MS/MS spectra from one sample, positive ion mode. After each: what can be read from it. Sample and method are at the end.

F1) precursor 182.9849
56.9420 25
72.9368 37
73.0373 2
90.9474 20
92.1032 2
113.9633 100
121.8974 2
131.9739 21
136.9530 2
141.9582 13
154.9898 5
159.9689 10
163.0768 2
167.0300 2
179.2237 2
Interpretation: Reads as inorganic or metal-containing ion. RT 13.1 min. CE 35.

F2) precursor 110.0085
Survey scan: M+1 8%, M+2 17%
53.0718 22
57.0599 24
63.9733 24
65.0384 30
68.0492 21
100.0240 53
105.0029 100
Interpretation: Likely magnesium adduct ion: MgC3H4NO2+. This scan alone may not settle the call. RT 13.1 min. CE 35.

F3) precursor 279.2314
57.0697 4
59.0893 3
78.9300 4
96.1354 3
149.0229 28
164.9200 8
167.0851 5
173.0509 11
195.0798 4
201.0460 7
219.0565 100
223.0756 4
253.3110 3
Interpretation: Tentative composition C18H31O2+. This ion alone may not settle the call. The spectrum may be mixed. RT 13.1 min. CE 35.

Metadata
Mass spectrometer: Obitrap ID-X Tribrid
Study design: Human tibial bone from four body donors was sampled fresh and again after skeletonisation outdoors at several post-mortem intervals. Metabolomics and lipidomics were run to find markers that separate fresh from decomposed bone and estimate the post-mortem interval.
Run type: pooled QC
Method: HILIC, positive ESI, metabolomics
Sample metadata: material: Bone
Study: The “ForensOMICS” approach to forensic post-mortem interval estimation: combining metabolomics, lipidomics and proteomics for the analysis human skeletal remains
